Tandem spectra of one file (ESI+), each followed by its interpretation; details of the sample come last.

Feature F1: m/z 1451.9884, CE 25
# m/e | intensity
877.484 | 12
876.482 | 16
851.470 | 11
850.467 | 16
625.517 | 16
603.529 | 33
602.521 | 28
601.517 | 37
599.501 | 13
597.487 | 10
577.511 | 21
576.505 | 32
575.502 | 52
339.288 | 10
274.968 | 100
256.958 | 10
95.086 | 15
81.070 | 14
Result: Ion formula probably C81H145O17P2+. A better scan would help confirm this. Some main peaks are unassigned, so the spectrum may be mixed. Retention time: 16.4 min.

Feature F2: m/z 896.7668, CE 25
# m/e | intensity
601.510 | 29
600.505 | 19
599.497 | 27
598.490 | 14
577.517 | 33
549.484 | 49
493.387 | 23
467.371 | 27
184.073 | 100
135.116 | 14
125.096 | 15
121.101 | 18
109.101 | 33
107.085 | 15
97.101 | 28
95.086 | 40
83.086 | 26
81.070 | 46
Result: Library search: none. No formula scored well. Low-mass fragments fit 125.096 C8H13O+, 121.101 C9H13+, 109.101 C8H13+, 107.085 C8H11+, 97.101 C7H13+, 95.086 C7H11+, 83.086 C6H11+, 81.070 C6H9+. Retention time: 16.3 min.

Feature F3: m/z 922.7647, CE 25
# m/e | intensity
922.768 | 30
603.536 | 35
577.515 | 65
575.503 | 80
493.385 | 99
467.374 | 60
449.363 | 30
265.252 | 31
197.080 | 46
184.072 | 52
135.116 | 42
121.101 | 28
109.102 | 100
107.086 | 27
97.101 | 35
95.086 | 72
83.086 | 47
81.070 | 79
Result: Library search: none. No formula scored well. Low-mass fragments fit 109.102 C8H13+, 107.086 C8H11+, 97.101 C7H13+, 95.086 C7H11+, 83.086 C6H11+, 81.070 C6H9+. Retention time: 16.4 min.

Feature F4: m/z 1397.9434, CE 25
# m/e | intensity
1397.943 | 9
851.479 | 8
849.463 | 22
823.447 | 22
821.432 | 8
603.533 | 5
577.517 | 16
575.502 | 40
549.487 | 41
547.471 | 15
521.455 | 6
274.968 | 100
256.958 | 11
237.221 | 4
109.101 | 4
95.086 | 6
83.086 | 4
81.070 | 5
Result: A weak lead: CL 66:3, C75H140O17P2, [M+Na]+. Some main peaks are unassigned, so the spectrum may be mixed. Retention time: 16.3 min.

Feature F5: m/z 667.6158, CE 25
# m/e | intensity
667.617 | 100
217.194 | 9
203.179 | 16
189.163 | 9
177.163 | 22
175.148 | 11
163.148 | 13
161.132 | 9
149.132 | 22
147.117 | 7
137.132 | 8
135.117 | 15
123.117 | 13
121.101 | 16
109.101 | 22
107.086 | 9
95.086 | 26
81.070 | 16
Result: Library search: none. Formula candidates: C49H79+ (87% of fragment height). The first would be C49H78 as [M+H]+. Assuming C49H79+: assigned ions: 217.194 C16H25+, 203.179 C15H23+, 189.163 C14H21+, 177.163 C13H21+, 175.148 C13H19+, 163.148 C12H19+, 161.132 C12H17+, 149.132 C11H17+, 147.117 C11H15+, 137.132 C10H17+, 135.117 C10H15+, 123.117 C9H15+, 121.101 C9H13+, 109.101 C8H13+, 107.086 C8H11+, 95.086 C7H11+, 81.070 C6H9+. Retention time: 16.4 min.

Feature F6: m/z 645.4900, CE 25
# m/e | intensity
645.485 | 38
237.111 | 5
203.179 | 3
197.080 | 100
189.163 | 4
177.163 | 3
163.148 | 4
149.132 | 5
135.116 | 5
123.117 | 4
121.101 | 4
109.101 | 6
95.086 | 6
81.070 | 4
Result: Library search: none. Formula candidates: C40H69O4S+ (85% of fragment height); C36H69O9+ (85% of fragment height). Low-mass fragments fit 149.132 C11H17+, 109.101 C8H13+, 95.086 C7H11+. Retention time: 16.4 min.

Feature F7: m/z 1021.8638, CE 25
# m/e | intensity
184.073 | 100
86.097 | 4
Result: Ion formula probably C61H118N2O7P+. (p = 0.64). Retention time: 16.4 min.
Fragment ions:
- 184.073 C5H15NO4P+

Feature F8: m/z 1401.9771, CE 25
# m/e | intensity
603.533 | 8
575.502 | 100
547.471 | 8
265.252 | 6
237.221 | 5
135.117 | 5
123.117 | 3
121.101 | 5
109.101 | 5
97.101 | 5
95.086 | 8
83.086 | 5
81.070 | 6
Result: Ion formula probably C77H143O17P2+. Some main peaks are unassigned, so the spectrum may be mixed. Retention time: 16.3 min.

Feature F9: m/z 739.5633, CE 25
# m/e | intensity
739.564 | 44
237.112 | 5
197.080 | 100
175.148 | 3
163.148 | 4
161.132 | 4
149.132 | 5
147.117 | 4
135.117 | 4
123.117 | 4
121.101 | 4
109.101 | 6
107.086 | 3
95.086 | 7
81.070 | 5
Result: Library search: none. Formula candidates: C50H75O4+ (86% of fragment height). The first would be C50H74O4 as [M+H]+. Assuming C50H75O4+: main product ions: 237.112 C13H17O4+, 197.080 C10H13O4+, 163.148 C12H19+, 149.132 C11H17+, 135.117 C10H15+, 123.117 C9H15+, 121.101 C9H13+, 109.101 C8H13+, 95.086 C7H11+, 81.070 C6H9+. Retention time: 16.4 min.

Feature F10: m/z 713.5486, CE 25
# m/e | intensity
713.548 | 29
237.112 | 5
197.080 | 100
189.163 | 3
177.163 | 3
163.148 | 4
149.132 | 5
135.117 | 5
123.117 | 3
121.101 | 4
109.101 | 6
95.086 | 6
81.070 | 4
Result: Ion formula probably C48H73O4+. (p = 0.55). Retention time: 16.4 min.
Fragment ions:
- 95.086 C7H11+
- 109.101 C8H13+
- 121.101 C9H13+
- 135.117 C10H15+
- 149.132 C11H17+
- 197.080 C10H13O4+
- 237.112 C13H17O4+
- 713.548 C48H73O4+ (precursor)

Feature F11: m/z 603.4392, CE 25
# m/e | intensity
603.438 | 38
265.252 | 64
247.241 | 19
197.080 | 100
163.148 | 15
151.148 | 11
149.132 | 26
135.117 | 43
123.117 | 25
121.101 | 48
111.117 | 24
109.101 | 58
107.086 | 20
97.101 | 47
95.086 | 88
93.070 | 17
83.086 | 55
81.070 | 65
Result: Ion formula probably C40H59O4+. (p = 0.59) The spectrum may be mixed. Retention time: 16.4 min.
Fragment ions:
- 81.070 C6H9+
- 83.086 C6H11+
- 93.070 C7H9+
- 95.086 C7H11+
- 97.101 C7H13+
- 107.086 C8H11+
- 109.101 C8H13+
- 111.117 C8H15+
- 121.101 C9H13+
- 123.117 C9H15+
- 135.117 C10H15+
- 149.132 C11H17+
- 151.148 C11H19+
- 163.148 C12H19+
- 197.080 C10H13O4+
- 247.241 C18H31+
- 265.252 C18H33O+
- 603.438 C40H59O4+ (precursor)

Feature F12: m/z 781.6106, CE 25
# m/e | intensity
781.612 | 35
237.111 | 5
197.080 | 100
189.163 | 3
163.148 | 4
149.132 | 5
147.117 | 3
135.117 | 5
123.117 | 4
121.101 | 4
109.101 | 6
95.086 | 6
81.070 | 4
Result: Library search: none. No formula scored well. Low-mass fragments fit 149.132 C11H17+, 109.101 C8H13+, 95.086 C7H11+. Retention time: 16.4 min.

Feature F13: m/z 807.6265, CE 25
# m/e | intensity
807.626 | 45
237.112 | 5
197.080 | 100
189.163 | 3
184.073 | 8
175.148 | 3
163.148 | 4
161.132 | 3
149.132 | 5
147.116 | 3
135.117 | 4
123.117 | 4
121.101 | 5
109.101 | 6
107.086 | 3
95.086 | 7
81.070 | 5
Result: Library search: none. No formula scored well. Low-mass fragments fit 149.132 C11H17+, 109.101 C8H13+, 95.086 C7H11+. Retention time: 16.4 min.

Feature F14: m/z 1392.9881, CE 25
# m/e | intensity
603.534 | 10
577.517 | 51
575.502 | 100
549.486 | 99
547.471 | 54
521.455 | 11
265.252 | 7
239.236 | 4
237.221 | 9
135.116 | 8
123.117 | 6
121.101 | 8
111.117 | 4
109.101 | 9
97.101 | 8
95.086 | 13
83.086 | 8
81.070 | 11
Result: Ion formula C75H144NO17P2+; adduct and structure open. Some main peaks are unassigned, so the spectrum may be mixed. Retention time: 16.4 min.

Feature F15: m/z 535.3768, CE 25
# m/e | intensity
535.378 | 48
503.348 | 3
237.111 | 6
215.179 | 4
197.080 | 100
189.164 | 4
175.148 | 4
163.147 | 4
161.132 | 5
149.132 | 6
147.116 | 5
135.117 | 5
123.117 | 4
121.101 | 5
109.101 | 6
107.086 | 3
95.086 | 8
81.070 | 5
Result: Ion formula probably C35H51O4+. (p = 0.69). Retention time: 16.4 min.
Fragment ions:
- 81.070 C6H9+
- 95.086 C7H11+
- 109.101 C8H13+
- 121.101 C9H13+
- 135.117 C10H15+
- 147.116 C11H15+
- 149.132 C11H17+
- 161.132 C12H17+
- 197.080 C10H13O4+
- 215.179 C16H23+
- 237.111 C13H17O4+
- 535.378 C35H51O4+ (precursor)

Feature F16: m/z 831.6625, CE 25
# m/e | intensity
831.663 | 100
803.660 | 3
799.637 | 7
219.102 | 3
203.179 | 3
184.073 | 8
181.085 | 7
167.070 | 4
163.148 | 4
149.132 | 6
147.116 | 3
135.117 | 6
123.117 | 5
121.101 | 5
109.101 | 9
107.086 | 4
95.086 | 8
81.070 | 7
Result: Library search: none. No formula scored well. Neutral losses: CH4O to 799.637. Low-mass fragments fit 163.148 C12H19+, 149.132 C11H17+, 135.117 C10H15+, 123.117 C9H15+, 121.101 C9H13+, 109.101 C8H13+, 107.086 C8H11+, 95.086 C7H11+, 81.070 C6H9+. Retention time: 16.4 min.

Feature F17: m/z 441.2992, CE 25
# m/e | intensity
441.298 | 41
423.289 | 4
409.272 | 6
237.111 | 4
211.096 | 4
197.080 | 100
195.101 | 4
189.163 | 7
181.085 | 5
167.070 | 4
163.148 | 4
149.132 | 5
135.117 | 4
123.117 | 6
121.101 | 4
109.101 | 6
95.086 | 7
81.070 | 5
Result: Ion formula probably C28H41O4+. (p = 0.89). Retention time: 16.4 min.
Fragment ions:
- 81.070 C6H9+
- 95.086 C7H11+
- 109.101 C8H13+
- 121.101 C9H13+
- 123.117 C9H15+
- 149.132 C11H17+
- 167.070 C9H11O3+
- 181.085 C10H13O3+
- 189.163 C14H21+
- 197.080 C10H13O4+
- 211.096 C11H15O4+
- 423.289 C28H39O3+ loss of H2O
- 441.298 C28H41O4+ (precursor)

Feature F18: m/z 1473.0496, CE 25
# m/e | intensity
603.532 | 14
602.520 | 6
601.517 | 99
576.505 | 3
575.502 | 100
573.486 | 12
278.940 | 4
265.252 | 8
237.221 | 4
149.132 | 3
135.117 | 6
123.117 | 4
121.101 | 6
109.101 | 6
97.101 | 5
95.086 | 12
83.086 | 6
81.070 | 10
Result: Ion formula probably C81H152NO17P2+. Another ion of the same compound would help confirm this. Some main peaks are unassigned, so the spectrum may be mixed. Retention time: 16.4 min.

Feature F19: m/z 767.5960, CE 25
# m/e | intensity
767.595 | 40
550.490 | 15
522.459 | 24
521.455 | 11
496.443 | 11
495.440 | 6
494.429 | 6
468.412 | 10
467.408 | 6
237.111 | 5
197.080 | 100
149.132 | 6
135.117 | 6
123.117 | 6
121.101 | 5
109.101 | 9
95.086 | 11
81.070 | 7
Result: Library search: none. No formula scored well. Low-mass fragments fit 149.132 C11H17+, 135.117 C10H15+, 123.117 C9H15+, 109.101 C8H13+, 95.086 C7H11+, 81.070 C6H9+. Retention time: 16.4 min.

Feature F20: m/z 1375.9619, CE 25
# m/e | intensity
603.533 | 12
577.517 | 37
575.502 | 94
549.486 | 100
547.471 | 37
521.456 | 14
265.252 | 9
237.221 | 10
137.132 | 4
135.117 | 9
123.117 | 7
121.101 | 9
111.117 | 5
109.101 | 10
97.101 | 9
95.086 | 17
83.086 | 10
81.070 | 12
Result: Ion formula C75H141O17P2+; adduct and structure open. Some main peaks are unassigned, so the spectrum may be mixed. Retention time: 16.3 min.

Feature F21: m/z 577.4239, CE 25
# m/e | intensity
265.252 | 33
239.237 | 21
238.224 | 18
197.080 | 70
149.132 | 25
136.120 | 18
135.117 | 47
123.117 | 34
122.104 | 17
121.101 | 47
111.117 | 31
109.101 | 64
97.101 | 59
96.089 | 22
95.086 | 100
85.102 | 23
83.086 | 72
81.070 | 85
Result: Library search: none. Formula candidates: C38H57O4+ (82% of fragment height). Assuming C38H57O4+: assigned ions: 265.252 C18H33O+, 239.237 C16H31O+, 197.080 C10H13O4+, 149.132 C11H17+, 135.117 C10H15+, 123.117 C9H15+, 121.101 C9H13+, 111.117 C8H15+, 109.101 C8H13+, 97.101 C7H13+, 95.086 C7H11+, 85.102 C6H13+, 83.086 C6H11+, 81.070 C6H9+. The spectrum may be mixed. Retention time: 16.4 min.

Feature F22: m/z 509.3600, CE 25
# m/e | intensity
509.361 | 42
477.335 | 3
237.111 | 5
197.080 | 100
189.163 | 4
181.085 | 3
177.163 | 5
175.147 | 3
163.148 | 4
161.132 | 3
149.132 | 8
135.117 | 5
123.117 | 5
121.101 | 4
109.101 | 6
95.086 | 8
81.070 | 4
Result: Ion formula probably C33H49O4+. (p = 0.59). Retention time: 16.4 min.
Fragment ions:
- 95.086 C7H11+
- 109.101 C8H13+
- 121.101 C9H13+
- 123.117 C9H15+
- 135.117 C10H15+
- 149.132 C11H17+
- 163.148 C12H19+
- 177.163 C13H21+
- 189.163 C14H21+
- 197.080 C10H13O4+
- 237.111 C13H17O4+
- 509.361 C33H49O4+ (precursor)

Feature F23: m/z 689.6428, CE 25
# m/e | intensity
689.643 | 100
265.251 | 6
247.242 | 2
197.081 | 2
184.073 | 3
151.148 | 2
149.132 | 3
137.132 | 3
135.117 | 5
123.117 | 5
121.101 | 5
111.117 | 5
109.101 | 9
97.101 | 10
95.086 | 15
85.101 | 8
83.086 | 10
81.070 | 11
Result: Likely formula C45H86O5 ([M+H-H2O]+, ion C45H85O4+). (p = 0.88). Retention time: 16.4 min.
Fragment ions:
- 81.070 C6H9+
- 83.086 C6H11+
- 85.101 C6H13+
- 95.086 C7H11+
- 97.101 C7H13+
- 109.101 C8H13+
- 111.117 C8H15+
- 121.101 C9H13+
- 123.117 C9H15+
- 135.117 C10H15+
- 137.132 C10H17+
- 149.132 C11H17+
- 151.148 C11H19+
- 184.073 C9H12O4+•
- 197.081 C10H13O4+
- 247.242 C18H31+
- 689.643 C45H85O4+ (precursor)

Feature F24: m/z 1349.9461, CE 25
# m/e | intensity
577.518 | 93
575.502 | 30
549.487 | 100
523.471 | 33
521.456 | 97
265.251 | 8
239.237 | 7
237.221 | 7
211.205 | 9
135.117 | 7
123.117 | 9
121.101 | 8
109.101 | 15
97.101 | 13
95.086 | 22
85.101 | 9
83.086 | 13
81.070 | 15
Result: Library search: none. No formula scored well. Low-mass fragments fit 135.117 C10H15+, 123.117 C9H15+, 121.101 C9H13+, 109.101 C8H13+, 97.101 C7H13+, 95.086 C7H11+, 85.101 C6H13+, 83.086 C6H11+, 81.070 C6H9+. Retention time: 16.3 min.

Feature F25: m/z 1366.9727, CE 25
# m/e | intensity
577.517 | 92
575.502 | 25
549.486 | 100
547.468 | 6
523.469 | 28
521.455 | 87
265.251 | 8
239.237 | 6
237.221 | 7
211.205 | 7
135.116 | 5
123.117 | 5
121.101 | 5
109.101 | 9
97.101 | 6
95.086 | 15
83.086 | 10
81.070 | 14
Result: Ion formula probably C73H142NO17P2+. Some main peaks are unassigned, so the spectrum may be mixed. Retention time: 16.3 min.

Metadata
Sample origin: Homo sapiens
Acquired on: ABI Sciex 6600 TripleTOF
Sample: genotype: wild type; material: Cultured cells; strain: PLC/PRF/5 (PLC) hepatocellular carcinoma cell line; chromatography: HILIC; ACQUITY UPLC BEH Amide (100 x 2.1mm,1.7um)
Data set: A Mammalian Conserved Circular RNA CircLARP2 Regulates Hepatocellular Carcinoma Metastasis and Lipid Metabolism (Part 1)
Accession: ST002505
